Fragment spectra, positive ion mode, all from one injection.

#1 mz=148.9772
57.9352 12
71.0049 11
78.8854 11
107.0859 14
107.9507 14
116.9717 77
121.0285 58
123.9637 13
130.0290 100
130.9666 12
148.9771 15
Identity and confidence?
Ion formula probably C3H4ClFNaO2+. Eluted at 7.2 min.

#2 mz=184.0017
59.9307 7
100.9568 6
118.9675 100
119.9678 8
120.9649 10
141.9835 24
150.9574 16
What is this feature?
Reads as inorganic or metal-containing ion. Eluted at 7.2 min.

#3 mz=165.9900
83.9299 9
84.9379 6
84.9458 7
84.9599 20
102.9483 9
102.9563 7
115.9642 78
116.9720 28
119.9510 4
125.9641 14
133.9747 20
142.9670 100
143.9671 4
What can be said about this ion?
Reads as inorganic or metal-containing ion. Eluted at 7.2 min.

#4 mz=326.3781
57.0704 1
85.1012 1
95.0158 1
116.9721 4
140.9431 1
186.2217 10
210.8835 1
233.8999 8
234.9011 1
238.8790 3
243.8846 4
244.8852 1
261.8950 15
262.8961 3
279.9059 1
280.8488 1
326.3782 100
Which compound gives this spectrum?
Ion formula probably C22H48N+. Eluted at 7.2 min.

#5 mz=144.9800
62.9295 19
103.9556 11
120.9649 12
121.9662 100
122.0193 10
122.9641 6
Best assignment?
Reads as inorganic or metal-containing ion. Eluted at 7.3 min.

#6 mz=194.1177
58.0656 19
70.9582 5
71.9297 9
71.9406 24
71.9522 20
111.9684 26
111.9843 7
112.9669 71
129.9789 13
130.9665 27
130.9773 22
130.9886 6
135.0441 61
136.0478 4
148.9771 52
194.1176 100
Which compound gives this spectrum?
Ion formula C11H16NO2+; adduct and structure open. Some main peaks are unassigned, so the spectrum may be mixed. Eluted at 7.3 min.

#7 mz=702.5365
87.0441 10 C4H7O2+
89.0598 100 C4H9O2+
133.0860 62 C6H13O3+
177.1122 15 C8H17O4+
184.0734 26 C9H12O4+•
Which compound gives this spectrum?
Likely formula C35H72O12 ([M+NH4]+, ion C35H76NO12+). Eluted at 7.3 min.
Possible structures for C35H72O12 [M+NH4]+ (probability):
CCCCCCCCCCCCCOCCOCCOCCOCCOCCOCCOCCOCCOCCOCCOCCO (46%)
CC(C)CCCCCCCCCCOCCOCCOCCOCCOCCOCCOCCOCCOCCOCCOCCO (4%)
not listed (50%)

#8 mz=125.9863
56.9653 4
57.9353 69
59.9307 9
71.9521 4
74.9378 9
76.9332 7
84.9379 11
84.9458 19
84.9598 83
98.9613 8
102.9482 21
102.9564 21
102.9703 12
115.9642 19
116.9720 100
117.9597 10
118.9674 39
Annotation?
Reads as inorganic or metal-containing ion. Eluted at 7.3 min.

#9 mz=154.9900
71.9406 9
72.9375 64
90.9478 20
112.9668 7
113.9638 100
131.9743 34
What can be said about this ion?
Reads as inorganic or metal-containing ion. Eluted at 7.3 min.

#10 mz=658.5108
87.0441 7 C4H7O2+
89.0598 100 C4H9O2+
133.0860 61 C6H13O3+
177.1124 17 C8H17O4+
459.2797 6 C20H43O11+ (loss of C13H29N)
Which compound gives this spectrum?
Likely formula C33H68O11 ([M+NH4]+, ion C33H72NO11+). Likely class: Organooxygen compounds. Eluted at 7.3 min.
Possible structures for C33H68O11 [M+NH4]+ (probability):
C13-Alcohol-10-ethoxylate, CCCCCCCCCCCCCOCCOCCOCCOCCOCCOCCOCCOCCOCCOCCO (23%)
CCCCCCCCCCCC(C)OCCOCCOCCOCCOCCOCCOCCOCCOCCOCCO (20%)
CC(C)CCCCCCCCCCOCCOCCOCCOCCOCCOCCOCCOCCOCCOCCO (5%)
not listed (52%)

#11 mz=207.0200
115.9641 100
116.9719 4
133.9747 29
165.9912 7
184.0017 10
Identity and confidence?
Reads as inorganic or metal-containing ion. A better scan would help confirm this. Eluted at 7.3 min.

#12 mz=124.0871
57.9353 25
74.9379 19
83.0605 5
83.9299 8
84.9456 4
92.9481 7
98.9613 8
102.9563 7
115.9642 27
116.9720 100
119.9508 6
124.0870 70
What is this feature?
Reads as inorganic or metal-containing ion. Eluted at 7.3 min.

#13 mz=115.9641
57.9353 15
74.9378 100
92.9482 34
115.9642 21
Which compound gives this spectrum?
Reads as inorganic or metal-containing ion. Eluted at 7.3 min.

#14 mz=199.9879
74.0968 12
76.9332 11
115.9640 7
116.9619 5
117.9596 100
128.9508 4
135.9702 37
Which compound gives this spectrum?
Reads as inorganic or metal-containing ion. Eluted at 7.4 min.

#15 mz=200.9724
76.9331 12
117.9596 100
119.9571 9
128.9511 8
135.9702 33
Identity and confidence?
Reads as inorganic or metal-containing ion. Eluted at 7.4 min.

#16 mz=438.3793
89.0598 100
133.0860 64
151.0966 5 C6H15O4+
177.1122 10
195.1228 5 C8H19O5+
239.1491 53 C10H23O6+ (loss of C13H29N)
Best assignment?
Likely formula C23H48O6 ([M+NH4]+, ion C23H52NO6+). Eluted at 7.4 min.
Possible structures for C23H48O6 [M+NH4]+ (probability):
2-[2-[2-[2-(2-tridecoxyethoxy)ethoxy]ethoxy]ethoxy]ethanol, CCCCCCCCCCCCCOCCOCCOCCOCCOCCO (20%)
CCCCCCCCCCCC(C)OCCOCCOCCOCCOCCO (in silico) (11%)
not listed (69%)

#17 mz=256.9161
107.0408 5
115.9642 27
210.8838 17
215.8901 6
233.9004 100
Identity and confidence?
Reads as inorganic or metal-containing ion. Eluted at 7.4 min.

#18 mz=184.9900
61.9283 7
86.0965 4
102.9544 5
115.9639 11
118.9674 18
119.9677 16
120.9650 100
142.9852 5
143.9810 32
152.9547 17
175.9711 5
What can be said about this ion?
Reads as inorganic or metal-containing ion. Eluted at 7.4 min.

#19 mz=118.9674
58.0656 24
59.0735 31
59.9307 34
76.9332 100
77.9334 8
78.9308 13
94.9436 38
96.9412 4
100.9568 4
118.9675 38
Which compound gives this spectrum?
Reads as inorganic or metal-containing ion. Eluted at 7.5 min.

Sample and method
Organism: Mus musculus
MS platform: Q Exactive
Method: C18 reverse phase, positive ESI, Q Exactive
Material: vagina
Extract: methanol-water (1:1)
Sex: female
Dataset: ABX 3D Mouse Plates 17-21
MassIVE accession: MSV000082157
